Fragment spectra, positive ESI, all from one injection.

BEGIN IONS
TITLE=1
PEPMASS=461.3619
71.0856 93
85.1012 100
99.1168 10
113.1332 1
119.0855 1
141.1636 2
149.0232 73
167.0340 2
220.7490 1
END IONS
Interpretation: Tentatively CC(C)CCCCCCCCOC(=O)c1ccccc1C(=O)OCCCCCCCC(C)C or a related isomer (C29H48O4, [M+H]+). Estimated probability 0.51.
Structure candidates for C29H48O4 [M+H]+, most likely first: 16% CC(C)CCCCCCCCOC(=O)c1ccccc1C(=O)OCCCCCCCC(C)C; 8% 1-O-decyl 2-O-undecyl benzene-1,2-dicarboxylate, CCCCCCCCCCCOC(=O)c1ccccc1C(=O)OCCCCCCCCCC; 5% CC(C)CCCCCCCCCCOC(=O)c1ccccc1C(=O)OCCCCCC(C)C; 4% 1-O-decyl 2-O-(9-methyldecyl) benzene-1,2-dicarboxylate, CCCCCCCCCCOC(=O)c1ccccc1C(=O)OCCCCCCCCC(C)C; 3% 2-O-(8-methylnonyl) 1-O-undecyl benzene-1,2-dicarboxylate, CCCCCCCCCCCOC(=O)c1ccccc1C(=O)OCCCCCCCC(C)C; 64% none of these
Peak formulas, by exact mass: 71.0856 C5H11+; 85.1012 C6H13+; 99.1168 C7H15+; 149.0232 C8H5O3+

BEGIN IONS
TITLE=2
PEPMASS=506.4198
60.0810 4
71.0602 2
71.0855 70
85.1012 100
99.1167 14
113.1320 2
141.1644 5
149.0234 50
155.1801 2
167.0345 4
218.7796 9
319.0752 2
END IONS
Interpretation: Ion C31H56NO4+, likely [M+NH4]+ of C31H52O4; structure open. Estimated probability 0.72.
Peak formulas, by exact mass: 71.0855 C5H11+; 85.1012 C6H13+; 99.1167 C7H15+; 141.1644 C10H21+; 149.0234 C8H5O3+; 167.0345 C8H7O4+

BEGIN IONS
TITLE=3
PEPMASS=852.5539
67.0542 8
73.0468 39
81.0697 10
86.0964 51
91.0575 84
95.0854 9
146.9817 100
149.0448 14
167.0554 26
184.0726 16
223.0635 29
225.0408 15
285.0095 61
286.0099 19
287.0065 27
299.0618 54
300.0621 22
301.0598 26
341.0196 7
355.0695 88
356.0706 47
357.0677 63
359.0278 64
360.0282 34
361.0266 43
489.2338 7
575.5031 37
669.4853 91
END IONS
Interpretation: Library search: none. No confident formula. Small ions: 149.0448 C5H9O5+, 95.0854 C7H11+, 86.0964 C5H12N+, 81.0697 C6H9+, 67.0542 C5H7+.

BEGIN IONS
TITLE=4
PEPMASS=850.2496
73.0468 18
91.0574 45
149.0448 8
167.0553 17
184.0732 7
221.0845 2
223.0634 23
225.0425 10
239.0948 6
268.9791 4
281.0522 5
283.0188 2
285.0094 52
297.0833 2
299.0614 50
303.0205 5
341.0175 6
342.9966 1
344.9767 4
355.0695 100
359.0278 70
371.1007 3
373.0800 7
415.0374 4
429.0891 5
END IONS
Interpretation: Likely siloxane background ion. Estimated probability 0.95.

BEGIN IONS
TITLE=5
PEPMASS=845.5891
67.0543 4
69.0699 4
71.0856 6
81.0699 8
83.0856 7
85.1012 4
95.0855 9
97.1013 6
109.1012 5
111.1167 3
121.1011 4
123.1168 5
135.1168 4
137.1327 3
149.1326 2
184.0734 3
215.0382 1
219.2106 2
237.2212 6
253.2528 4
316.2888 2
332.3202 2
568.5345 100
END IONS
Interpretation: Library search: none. No confident formula. Small ions: 109.1012 C8H13+, 97.1013 C7H13+, 95.0855 C7H11+, 83.0856 C6H11+, 81.0699 C6H9+, 71.0856 C5H11+.

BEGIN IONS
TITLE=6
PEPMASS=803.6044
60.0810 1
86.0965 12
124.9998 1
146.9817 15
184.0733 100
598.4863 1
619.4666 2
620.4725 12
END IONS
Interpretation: Tentatively the lipid SM 42:7;O2 (C47H83N2O6P, [M+H]+). Estimated probability 0.61.
Peak formulas, by exact mass: 86.0965 C5H12N+; 184.0733 C5H15NO4P+

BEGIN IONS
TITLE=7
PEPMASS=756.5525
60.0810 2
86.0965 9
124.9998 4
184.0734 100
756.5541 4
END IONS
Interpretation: Ion C42H79NO8P+, likely [M+H]+ of C42H78NO8P; structure open. Likely class: Glycerophospholipids. Estimated probability 0.93.
Peak formulas, by exact mass: 86.0965 C5H12N+; 124.9998 C2H6O4P+; 184.0734 C5H15NO4P+; 756.5541 precursor

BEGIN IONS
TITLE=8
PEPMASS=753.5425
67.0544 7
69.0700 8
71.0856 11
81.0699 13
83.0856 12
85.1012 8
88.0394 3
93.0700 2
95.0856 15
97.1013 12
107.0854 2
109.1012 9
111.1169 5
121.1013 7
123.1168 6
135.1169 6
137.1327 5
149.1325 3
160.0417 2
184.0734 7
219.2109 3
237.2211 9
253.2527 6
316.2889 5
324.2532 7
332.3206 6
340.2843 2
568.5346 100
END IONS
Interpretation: Best ion formula, uncertain: C43H78O8P+. This ion alone may not settle the call. Estimated probability 0.72.
Peak formulas, by exact mass: 67.0544 C5H7+; 69.0700 C5H9+; 71.0856 C5H11+; 81.0699 C6H9+; 83.0856 C6H11+; 85.1012 C6H13+; 95.0856 C7H11+; 97.1013 C7H13+; 109.1012 C8H13+; 111.1169 C8H15+; 121.1013 C9H13+; 123.1168 C9H15+; 135.1169 C10H15+; 137.1327 C10H17+; 237.2211 C16H29O+; 253.2527 C17H33O+

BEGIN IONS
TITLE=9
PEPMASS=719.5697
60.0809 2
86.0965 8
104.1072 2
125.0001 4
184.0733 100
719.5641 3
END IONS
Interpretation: Ion C39H80N2O7P+, likely [M+H]+ of C39H79N2O7P; structure open. Estimated probability 0.87.
Peak formulas, by exact mass: 86.0965 C5H12N+; 184.0733 C5H15NO4P+; 719.5641 precursor

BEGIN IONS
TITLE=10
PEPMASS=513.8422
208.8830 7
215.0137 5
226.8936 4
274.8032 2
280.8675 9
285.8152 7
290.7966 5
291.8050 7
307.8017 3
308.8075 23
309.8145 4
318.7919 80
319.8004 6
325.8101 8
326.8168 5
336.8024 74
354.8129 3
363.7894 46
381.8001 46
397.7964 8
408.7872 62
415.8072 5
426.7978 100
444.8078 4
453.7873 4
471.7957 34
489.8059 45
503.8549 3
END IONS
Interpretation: Likely inorganic or metal-containing ion. Estimated probability 0.80.

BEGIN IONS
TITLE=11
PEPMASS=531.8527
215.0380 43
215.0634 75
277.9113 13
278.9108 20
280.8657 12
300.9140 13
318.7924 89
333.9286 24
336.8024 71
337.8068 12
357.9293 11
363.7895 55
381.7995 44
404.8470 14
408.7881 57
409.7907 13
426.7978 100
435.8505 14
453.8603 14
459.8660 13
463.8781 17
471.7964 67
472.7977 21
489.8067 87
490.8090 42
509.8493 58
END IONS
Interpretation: Likely inorganic or metal-containing ion. Estimated probability 0.65.

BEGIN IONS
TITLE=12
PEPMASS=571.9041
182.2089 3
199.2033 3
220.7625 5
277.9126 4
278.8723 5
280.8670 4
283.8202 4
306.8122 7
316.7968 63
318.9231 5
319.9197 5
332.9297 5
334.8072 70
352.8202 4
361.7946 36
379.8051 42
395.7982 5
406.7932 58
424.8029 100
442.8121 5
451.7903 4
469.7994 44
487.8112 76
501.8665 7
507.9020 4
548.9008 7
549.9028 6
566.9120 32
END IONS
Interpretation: Likely inorganic or metal-containing ion. Estimated probability 0.80.

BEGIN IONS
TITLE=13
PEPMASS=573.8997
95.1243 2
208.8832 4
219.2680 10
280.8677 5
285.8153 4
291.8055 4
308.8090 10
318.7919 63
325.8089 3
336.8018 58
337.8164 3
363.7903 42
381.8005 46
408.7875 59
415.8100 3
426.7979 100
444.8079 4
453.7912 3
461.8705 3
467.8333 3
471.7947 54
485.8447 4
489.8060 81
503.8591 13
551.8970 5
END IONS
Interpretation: Likely inorganic or metal-containing ion. Estimated probability 0.80.

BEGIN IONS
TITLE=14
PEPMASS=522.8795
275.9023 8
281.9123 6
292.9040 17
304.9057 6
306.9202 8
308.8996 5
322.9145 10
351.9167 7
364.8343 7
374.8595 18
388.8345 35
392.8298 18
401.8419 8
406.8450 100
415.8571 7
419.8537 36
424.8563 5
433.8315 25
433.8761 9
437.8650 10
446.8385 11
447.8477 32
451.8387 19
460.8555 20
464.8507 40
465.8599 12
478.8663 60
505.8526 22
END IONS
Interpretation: Likely inorganic or metal-containing ion. Estimated probability 0.80.

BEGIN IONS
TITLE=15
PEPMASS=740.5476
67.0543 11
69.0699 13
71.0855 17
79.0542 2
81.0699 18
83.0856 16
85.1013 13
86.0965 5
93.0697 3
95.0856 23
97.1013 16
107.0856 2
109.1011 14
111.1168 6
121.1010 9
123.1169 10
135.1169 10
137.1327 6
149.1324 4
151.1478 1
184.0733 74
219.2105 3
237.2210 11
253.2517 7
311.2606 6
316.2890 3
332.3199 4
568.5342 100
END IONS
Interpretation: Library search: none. No confident formula. Small ions: 137.1327 C10H17+, 135.1169 C10H15+, 123.1169 C9H15+, 121.1010 C9H13+, 111.1168 C8H15+, 109.1011 C8H13+, 97.1013 C7H13+, 95.0856 C7H11+, 86.0965 C5H12N+, 85.1013 C6H13+, 83.0856 C6H11+, 81.0699 C6H9+, 71.0855 C5H11+, 69.0699 C5H9+, 67.0543 C5H7+.

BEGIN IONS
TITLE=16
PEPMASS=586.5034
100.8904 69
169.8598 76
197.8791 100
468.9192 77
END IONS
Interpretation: Likely inorganic or metal-containing ion. Estimated probability 0.65.

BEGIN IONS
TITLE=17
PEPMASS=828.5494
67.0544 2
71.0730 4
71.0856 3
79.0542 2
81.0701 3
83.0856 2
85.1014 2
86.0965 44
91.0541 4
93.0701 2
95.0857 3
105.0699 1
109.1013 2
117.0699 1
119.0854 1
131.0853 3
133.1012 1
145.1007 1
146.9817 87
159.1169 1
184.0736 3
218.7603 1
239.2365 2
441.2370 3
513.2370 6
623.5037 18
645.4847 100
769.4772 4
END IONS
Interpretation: Ion C46H80NNaO8P+, likely [M+Na]+ of C46H80NO8P; structure open. Likely class: Glycerophospholipids. Estimated probability 0.88.
Peak formulas, by exact mass: 86.0965 C5H12N+; 146.9817 C2H5NaO4P+; 513.2370 C27H39NaO6P+; 623.5037 C41H67O4+; 769.4772 C43H71NaO8P+ loss of C3H9N

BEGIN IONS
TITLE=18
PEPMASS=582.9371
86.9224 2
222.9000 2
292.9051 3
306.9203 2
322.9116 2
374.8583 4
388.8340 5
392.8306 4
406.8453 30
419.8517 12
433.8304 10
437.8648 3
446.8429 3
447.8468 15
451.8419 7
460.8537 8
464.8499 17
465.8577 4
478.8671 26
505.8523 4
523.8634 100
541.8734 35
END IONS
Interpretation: Likely inorganic or metal-containing ion. Estimated probability 0.80.

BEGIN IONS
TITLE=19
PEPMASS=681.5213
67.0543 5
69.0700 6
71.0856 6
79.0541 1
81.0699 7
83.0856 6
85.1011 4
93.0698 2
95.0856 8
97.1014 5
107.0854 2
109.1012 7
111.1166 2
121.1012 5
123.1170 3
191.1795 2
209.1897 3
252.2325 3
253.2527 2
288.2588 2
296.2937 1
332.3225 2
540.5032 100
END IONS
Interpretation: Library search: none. No confident formula. Losses from the precursor: C2H8NO4P to 540.5032. Small ions: 109.1012 C8H13+, 95.0856 C7H11+, 83.0856 C6H11+, 81.0699 C6H9+, 71.0856 C5H11+, 69.0700 C5H9+.
